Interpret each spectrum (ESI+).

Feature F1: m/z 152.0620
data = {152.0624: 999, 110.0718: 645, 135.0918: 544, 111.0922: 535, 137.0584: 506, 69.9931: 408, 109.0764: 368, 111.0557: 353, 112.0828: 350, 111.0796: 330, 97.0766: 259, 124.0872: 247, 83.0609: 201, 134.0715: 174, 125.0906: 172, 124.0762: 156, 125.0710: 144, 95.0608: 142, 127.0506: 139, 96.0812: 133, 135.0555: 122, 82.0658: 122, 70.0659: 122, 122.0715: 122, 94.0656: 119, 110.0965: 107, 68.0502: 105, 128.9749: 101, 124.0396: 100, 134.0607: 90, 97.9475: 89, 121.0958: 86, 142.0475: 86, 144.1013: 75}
No formula scored well. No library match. Eluted at 873 s.

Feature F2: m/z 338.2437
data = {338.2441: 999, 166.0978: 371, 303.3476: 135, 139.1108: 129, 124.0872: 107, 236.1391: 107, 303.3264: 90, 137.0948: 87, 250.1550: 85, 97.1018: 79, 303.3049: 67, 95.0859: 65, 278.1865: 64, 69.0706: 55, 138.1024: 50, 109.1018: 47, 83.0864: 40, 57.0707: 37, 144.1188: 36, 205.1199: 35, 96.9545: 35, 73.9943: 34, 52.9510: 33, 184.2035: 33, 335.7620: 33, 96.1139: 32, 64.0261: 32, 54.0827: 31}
Ion formula probably C18H32N3O3+. (p = 0.51). Eluted at 877 s.
Peaks: 57.0707 C4H9+; 69.0706 C5H9+; 83.0864 C6H11+; 95.0859 C7H11+; 97.1018 C7H13+; 109.1018 C8H13+; 124.0872 C6H10N3+; 137.0948 C7H11N3+•; 138.1024 C7H12N3+; 166.0978 C8H12N3O+; 250.1550 C13H20N3O2+ (C5H12O lost); 278.1865 C15H24N3O2+ (C3H8O lost); 338.2441 precursor

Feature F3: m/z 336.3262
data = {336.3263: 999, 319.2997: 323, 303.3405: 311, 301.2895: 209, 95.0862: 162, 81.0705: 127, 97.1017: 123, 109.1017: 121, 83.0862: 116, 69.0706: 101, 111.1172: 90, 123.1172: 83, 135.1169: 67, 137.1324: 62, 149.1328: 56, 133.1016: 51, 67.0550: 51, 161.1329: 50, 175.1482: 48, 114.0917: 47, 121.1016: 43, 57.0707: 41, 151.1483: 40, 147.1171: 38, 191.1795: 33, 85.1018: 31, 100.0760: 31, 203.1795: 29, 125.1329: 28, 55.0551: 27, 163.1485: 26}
Probably FA 22:2 amide, C22H41NO, as [M+H]+. (p = 0.81). Eluted at 878 s.
Peaks: 55.0551 C4H7+; 57.0707 C4H9+; 67.0550 C5H7+; 69.0706 C5H9+; 81.0705 C6H9+; 83.0862 C6H11+; 85.1018 C6H13+; 95.0862 C7H11+; 97.1017 C7H13+; 100.0760 C5H10NO+; 109.1017 C8H13+; 111.1172 C8H15+; 114.0917 C6H12NO+; 121.1016 C9H13+; 123.1172 C9H15+; 125.1329 C9H17+; 133.1016 C10H13+; 135.1169 C10H15+; 137.1324 C10H17+; 147.1171 C11H15+; 149.1328 C11H17+; 151.1483 C11H19+; 161.1329 C12H17+; 163.1485 C12H19+; 175.1482 C13H19+; 191.1795 C14H23+; 301.2895 C22H37+ (H2O + NH3 lost); 319.2997 C22H39O+ (NH3 lost); 336.3263 precursor

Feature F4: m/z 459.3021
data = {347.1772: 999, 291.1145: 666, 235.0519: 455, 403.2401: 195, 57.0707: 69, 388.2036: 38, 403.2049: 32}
C28H44O3P+; most likely C28H43O3P as [M+H]+. No structure assigned. Likely class: Benzene and substituted derivatives. (p = 0.89). Eluted at 887 s.
Chance of each structure for C28H43O3P [M+H]+: bis(2,4-ditert-butylphenyl) hydrogen phosphite, CC(C)(C)c1ccc(OP(O)Oc2ccc(C(C)(C)C)cc2C(C)(C)C)c(C(C)(C)C)c1, p=49%; bis(3,5-ditert-butylphenyl) hydrogen phosphite, CC(C)(C)c1cc(OP(O)Oc2cc(C(C)(C)C)cc(C(C)(C)C)c2)cc(C(C)(C)C)c1, p=3%; bis(3,4-ditert-butylphenyl) hydrogen phosphite, CC(C)(C)c1ccc(OP(O)Oc2ccc(C(C)(C)C)c(C(C)(C)C)c2)cc1C(C)(C)C, p=3%; none of these, p=45%
Peaks: 57.0707 C4H9+; 235.0519 C12H12O3P+; 291.1145 C16H20O3P+; 347.1772 C20H28O3P+; 403.2401 C24H36O3P+ (C4H8 lost)

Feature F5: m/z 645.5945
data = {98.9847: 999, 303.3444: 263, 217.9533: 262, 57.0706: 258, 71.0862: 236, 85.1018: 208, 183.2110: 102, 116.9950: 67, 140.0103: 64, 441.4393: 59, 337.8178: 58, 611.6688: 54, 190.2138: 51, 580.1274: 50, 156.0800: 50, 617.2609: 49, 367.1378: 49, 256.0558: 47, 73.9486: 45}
By mass alone: 85.1018 C6H13+, 71.0862 C5H11+, 57.0706 C4H9+. Ranked ion formulas (unconfirmed): C39H82O4P+, score 0.35. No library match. Eluted at 890 s.

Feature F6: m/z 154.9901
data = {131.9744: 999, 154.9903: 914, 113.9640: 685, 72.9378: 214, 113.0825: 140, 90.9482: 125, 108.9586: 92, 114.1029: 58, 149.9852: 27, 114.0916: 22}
Likely inorganic or metal-containing ion. (p = 0.80). Eluted at 903 s.

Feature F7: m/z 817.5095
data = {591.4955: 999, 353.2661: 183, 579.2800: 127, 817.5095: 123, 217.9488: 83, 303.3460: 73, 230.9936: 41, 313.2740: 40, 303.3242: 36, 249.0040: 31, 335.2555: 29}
Tentatively the lipid SQDG 32:0 (C41H78O12S, [M+Na]+). (p = 0.68). Eluted at 904 s.
Peaks: 313.2740 C19H37O3+; 353.2661 C19H38NaO4+; 817.5095 precursor

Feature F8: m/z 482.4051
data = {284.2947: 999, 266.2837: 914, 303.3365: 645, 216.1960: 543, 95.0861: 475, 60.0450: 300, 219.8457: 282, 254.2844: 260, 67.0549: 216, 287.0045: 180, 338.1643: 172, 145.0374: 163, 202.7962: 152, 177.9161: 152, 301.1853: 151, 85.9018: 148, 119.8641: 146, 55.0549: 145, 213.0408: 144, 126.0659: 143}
By mass alone: 95.0861 C7H11+, 67.0549 C5H7+, 60.0450 C2H6NO+, 55.0549 C4H7+. No formula scored well. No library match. Eluted at 904 s.

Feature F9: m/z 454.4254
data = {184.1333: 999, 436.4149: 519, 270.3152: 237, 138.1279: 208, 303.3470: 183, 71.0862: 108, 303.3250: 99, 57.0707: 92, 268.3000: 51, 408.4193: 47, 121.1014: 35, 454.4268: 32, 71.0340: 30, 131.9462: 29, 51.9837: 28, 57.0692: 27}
Likely 10-(octadecylamino)-10-oxodecanoic acid, CCCCCCCCCCCCCCCCCCNC(=O)CCCCCCCCC(=O)O or a close isomer (C28H55NO3, [M+H]+). (p = 0.71). Eluted at 910 s.
Chance of each structure for C28H55NO3 [M+H]+: 10-(octadecylamino)-10-oxodecanoic acid, CCCCCCCCCCCCCCCCCCNC(=O)CCCCCCCCC(=O)O, p=71%; none of these, p=29%
Peaks: 57.0707 C4H9+; 71.0862 C5H11+; 138.1279 C9H16N+; 184.1333 C10H18NO2+; 268.3000 C18H38N+; 436.4149 C28H54NO2+ (H2O lost); 454.4268 precursor

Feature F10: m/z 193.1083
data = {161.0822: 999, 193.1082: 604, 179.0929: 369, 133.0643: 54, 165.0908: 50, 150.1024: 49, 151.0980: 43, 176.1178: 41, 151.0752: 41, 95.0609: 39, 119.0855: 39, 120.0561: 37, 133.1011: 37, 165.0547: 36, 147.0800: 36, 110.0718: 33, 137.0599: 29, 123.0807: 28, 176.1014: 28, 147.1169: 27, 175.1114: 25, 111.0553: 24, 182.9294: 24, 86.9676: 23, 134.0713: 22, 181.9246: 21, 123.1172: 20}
Neutral losses: CH4O to 161.0822. Ranked ion formulas (unconfirmed): C9H13N4O+, score 0.65. Under C9H13N4O+: main product ions: 179.0929 C8H11N4O+, 161.0822 C8H9N4+, 151.0980 C7H11N4+, 150.1024 C8H12N3+. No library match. Eluted at 919 s.

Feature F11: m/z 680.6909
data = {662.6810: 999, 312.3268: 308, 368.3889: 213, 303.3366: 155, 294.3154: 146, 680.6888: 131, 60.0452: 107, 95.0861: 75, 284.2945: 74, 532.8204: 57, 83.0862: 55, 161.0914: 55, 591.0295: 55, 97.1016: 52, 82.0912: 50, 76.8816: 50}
Probably Cer 44:0;O2, C44H89NO3, as [M+H]+. (p = 0.72). Eluted at 926 s.
Peaks: 60.0452 C2H6NO+; 83.0862 C6H11+; 95.0861 C7H11+; 97.1016 C7H13+; 294.3154 C20H40N+; 312.3268 C20H42NO+; 368.3889 C24H50NO+; 662.6810 C44H88NO2+ (H2O lost); 680.6888 precursor

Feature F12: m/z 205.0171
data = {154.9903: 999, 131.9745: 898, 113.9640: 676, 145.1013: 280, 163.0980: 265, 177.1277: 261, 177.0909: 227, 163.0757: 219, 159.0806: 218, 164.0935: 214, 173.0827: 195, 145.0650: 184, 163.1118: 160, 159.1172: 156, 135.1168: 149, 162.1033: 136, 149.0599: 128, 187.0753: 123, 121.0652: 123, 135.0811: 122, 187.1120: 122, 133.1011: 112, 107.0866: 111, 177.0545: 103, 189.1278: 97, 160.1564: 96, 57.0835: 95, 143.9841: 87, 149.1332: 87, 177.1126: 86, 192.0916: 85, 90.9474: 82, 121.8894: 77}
Probably not a sample metabolite as such: iron adduct ion, FeC7H9N4+. (p = 0.59). Eluted at 933 s.

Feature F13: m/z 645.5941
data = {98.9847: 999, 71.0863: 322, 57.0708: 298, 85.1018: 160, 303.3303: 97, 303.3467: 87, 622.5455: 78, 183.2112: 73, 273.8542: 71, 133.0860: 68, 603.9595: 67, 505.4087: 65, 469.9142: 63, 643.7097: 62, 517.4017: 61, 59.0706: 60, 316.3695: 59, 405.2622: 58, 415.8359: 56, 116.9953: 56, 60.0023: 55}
By mass alone: 85.1018 C6H13+, 71.0863 C5H11+. Ranked ion formulas (unconfirmed): C39H82O4P+, score 0.15. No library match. Eluted at 937 s.

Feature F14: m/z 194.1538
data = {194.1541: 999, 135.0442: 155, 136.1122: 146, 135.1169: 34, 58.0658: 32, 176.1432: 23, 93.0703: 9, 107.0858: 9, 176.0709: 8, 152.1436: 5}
The ion is C12H20NO+. (p = 0.98). Eluted at 954 s.
Peaks: 58.0658 C3H8N+; 93.0703 C7H9+; 107.0858 C8H11+ (C4H9NO lost); 135.1169 C10H15+ (C2H5NO lost); 136.1122 C9H14N+ (C3H6O lost); 176.1432 C12H18N+ (H2O lost); 194.1541 precursor

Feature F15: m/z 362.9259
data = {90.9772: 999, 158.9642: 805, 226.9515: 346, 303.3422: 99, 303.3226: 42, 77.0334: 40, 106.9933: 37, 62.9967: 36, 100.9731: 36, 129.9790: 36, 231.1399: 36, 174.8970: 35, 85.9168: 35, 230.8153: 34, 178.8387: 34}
Likely inorganic or metal-containing ion. (p = 0.80). Eluted at 955 s.

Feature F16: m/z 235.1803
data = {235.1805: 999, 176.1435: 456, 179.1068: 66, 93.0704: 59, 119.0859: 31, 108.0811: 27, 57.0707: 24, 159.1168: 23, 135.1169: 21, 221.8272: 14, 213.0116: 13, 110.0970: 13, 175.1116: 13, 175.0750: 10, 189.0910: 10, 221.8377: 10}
Ion formula probably C14H23N2O+. (p = 0.83). Eluted at 955 s.
Peaks: 57.0707 C4H9+; 93.0704 C7H9+; 108.0811 C7H10N+; 119.0859 C9H11+; 135.1169 C10H15+; 159.1168 C12H15+ (C2H8N2O lost); 176.1435 C12H18N+ (C2H5NO lost); 235.1805 precursor

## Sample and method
Listed for the study as a whole: Synechococcus, environmental samples
Acquired on: Orbitrap QExactive HF
Study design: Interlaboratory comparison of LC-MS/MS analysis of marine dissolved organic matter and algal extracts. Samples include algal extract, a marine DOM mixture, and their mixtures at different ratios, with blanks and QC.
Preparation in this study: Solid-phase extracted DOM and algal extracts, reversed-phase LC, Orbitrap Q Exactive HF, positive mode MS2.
Run details: material: marine DOM
Title: DOM Interlab-LCMS 2021 - lab15
Tags: DOM, Interlab Study
